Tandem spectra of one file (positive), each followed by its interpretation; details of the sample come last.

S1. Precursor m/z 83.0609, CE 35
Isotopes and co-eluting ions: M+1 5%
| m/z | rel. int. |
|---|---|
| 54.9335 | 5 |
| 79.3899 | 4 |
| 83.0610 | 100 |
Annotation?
Tentative composition C4H7N2+. Another ion of the same compound would help confirm this. Elutes at 591 s.

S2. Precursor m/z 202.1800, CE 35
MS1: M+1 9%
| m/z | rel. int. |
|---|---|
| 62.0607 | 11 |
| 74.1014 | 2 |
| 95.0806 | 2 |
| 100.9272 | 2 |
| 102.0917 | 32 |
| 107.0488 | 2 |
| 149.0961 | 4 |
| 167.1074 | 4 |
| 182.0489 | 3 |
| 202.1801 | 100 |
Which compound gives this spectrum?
[M+H]+ of C11H23NO2; probably 4-Hydroxy-1-(2-hydroxyethyl)-2,2,6,6-tetramethylpiperidine, CC1(C)CC(O)CC(C)(C)N1CCO or a near isomer. Elutes at 591 s.
Annotated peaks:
  202.1801 C11H24NO2+ precursor
  102.0917 C5H12NO+ (loss of C6H12O)
  62.0607 C2H8NO+ (loss of C9H16O)
Structure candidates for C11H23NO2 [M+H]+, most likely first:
  0.28 4-Hydroxy-1-(2-hydroxyethyl)-2,2,6,6-tetramethylpiperidine, CC1(C)CC(O)CC(C)(C)N1CCO
  0.72 other

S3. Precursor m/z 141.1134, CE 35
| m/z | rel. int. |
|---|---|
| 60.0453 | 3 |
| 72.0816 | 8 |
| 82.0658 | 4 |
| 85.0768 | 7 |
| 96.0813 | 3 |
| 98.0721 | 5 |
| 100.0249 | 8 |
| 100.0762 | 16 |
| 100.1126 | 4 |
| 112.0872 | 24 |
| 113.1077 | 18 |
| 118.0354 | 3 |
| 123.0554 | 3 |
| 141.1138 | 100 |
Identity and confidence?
Ion C6H13N4+, likely [M+H]+ of C6H12N4; structure open. The spectrum may be mixed. Elutes at 597 s.

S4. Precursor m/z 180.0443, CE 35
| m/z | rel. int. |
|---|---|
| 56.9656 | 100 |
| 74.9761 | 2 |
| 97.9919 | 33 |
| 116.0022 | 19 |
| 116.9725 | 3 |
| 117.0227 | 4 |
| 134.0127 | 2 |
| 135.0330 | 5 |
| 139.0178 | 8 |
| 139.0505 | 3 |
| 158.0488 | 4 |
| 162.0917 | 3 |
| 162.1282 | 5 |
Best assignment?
Likely calcium adduct ion: CaC6H10N3O+. Elutes at 597 s.

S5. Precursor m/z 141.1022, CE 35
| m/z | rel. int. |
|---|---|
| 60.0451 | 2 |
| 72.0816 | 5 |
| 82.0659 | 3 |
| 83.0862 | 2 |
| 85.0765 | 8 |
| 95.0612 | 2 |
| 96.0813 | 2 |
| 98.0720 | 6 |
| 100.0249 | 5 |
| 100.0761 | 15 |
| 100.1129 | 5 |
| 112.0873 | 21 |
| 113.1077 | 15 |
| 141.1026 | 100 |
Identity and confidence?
Ion formula C7H13N2O+; adduct and structure open. The spectrum may be mixed. Elutes at 599 s.
Annotated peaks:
  141.1026 C7H13N2O+ precursor
  113.1077 C6H13N2+ (loss of CO)
  100.0761 C5H10NO+ (loss of C2H3N)
  96.0813 C6H10N+ (loss of CH3NO)
  95.0612 C5H7N2+ (loss of C2H6O)
  85.0765 C4H9N2+ (loss of C3H4O)
  83.0862 C6H11+ (loss of CH2N2O)
  82.0659 C5H8N+ (loss of C2H5NO)
  72.0816 C4H10N+ (loss of C3H3NO)
  60.0451 C2H6NO+ (loss of C5H7N)

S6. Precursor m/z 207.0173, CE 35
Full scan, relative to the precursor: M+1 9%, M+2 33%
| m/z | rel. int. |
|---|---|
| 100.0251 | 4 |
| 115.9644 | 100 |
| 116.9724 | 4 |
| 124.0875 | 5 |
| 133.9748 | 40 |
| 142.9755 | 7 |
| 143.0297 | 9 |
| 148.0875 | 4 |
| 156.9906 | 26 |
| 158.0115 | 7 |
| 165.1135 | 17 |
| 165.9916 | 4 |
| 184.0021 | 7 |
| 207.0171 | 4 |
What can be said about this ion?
Reads as inorganic or metal-containing ion. A better scan would help confirm this. Elutes at 601 s.

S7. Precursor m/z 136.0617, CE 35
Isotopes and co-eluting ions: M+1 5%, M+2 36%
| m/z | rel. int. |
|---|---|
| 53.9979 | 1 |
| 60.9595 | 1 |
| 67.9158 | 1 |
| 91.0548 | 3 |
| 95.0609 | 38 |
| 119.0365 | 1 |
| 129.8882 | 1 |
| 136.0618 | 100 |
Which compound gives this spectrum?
Fragments with one fitting formula: 95.0609 C5H7N2+, 91.0548 C7H7+. Elutes at 607 s.

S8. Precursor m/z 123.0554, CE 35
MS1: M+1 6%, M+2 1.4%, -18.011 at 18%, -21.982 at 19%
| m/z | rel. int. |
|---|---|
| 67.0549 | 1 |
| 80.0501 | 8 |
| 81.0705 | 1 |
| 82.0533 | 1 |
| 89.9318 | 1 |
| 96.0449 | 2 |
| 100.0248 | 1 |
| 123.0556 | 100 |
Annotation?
[M+H]+ of C6H6N2O; a weak lead is Nicotinamide, NC(=O)c1cccnc1 or something close to it. Elutes at 611 s.
Annotated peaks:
  123.0556 C6H7N2O+ precursor
  96.0449 C5H6NO+ (loss of HCN)
  80.0501 C5H6N+ (loss of HNCO)
  67.0549 C5H7+ (loss of CN2O)
Structure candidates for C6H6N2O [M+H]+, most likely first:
  0.33 Nicotinamide, NC(=O)c1cccnc1
  0.05 4H-pyridine-4-carboxamide, NC(=O)C1C=C=NC=C1
  0.62 other

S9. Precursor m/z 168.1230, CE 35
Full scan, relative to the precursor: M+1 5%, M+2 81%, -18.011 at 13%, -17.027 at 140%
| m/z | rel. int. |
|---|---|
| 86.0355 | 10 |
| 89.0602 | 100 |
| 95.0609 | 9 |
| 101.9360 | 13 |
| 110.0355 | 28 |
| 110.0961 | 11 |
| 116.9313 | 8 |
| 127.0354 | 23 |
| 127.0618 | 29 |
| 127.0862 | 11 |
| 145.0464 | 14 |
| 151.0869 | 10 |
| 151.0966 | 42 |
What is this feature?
[M+NH4]+ of C6H14O4; a weak lead is Triethylene glycol, OCCOCCOCCO or something close to it. Elutes at 612 s.
Annotated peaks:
  151.0966 C6H15O4+ (loss of NH3)
  89.0602 C4H9O2+ (loss of C2H9NO2)
Structure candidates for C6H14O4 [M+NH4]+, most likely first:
  0.49 Triethylene glycol, OCCOCCOCCO
  0.51 other

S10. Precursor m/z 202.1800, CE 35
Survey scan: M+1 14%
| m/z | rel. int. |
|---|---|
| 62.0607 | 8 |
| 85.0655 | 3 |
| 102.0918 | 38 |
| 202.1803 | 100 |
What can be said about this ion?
[M+H]+ of C11H23NO2; a weak lead is 4-Hydroxy-1-(2-hydroxyethyl)-2,2,6,6-tetramethylpiperidine, CC1(C)CC(O)CC(C)(C)N1CCO or something close to it. Elutes at 613 s.
Annotated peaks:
  202.1803 C11H24NO2+ precursor
  102.0918 C5H12NO+ (loss of C6H12O)
  85.0655 C5H9O+ (loss of C6H15NO)
  62.0607 C2H8NO+ (loss of C9H16O)
Structure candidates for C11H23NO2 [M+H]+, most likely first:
  0.39 4-Hydroxy-1-(2-hydroxyethyl)-2,2,6,6-tetramethylpiperidine, CC1(C)CC(O)CC(C)(C)N1CCO
  0.04 1-(2-hydroxyethyl)-2,2,5,6-tetramethylpiperidin-4-ol, CC1C(O)CC(C)(C)N(CCO)C1C
  0.04 1-(2-hydroxyethyl)-2,2,5,5-tetramethylpiperidin-4-ol, CC1(C)CN(CCO)C(C)(C)CC1O
  0.53 other

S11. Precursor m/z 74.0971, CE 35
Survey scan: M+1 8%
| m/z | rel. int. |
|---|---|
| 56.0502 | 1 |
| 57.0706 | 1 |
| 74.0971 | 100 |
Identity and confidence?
Tentative composition C4H12N+. Elutes at 617 s.
Annotated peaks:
  74.0971 C4H12N+ precursor
  57.0706 C4H9+ (loss of NH3)

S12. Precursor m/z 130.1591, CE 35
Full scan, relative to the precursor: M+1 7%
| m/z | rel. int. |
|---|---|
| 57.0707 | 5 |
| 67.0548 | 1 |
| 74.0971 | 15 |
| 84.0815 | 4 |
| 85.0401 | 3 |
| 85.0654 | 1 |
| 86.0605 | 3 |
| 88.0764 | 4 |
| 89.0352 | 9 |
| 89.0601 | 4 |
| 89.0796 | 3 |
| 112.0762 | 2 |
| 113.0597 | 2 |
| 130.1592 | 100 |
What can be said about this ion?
Ion formula C8H20N+; adduct and structure open. Elutes at 617 s.

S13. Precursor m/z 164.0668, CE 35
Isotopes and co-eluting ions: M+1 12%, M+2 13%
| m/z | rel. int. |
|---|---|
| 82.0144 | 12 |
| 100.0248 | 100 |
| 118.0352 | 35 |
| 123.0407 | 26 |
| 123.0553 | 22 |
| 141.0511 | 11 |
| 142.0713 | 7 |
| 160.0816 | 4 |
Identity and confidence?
Likely magnesium adduct ion: MgC6H10N3O+. Elutes at 617 s.

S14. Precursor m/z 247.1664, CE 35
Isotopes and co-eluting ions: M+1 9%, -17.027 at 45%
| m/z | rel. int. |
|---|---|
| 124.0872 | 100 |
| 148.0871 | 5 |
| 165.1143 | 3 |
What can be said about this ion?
Tentative composition C12H19N6+. Elutes at 619 s.
Annotated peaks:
  148.0871 C8H10N3+ (loss of C4H9N3)
  124.0872 C6H10N3+ (loss of C6H9N3)

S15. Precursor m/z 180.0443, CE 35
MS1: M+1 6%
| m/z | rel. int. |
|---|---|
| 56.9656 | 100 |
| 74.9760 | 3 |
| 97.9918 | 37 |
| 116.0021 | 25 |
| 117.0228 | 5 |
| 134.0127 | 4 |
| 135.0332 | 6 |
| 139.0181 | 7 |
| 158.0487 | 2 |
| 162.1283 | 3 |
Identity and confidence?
Likely calcium adduct ion: CaC6H10N3O+. Elutes at 620 s.

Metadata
This injection: a blank or control run
MassIVE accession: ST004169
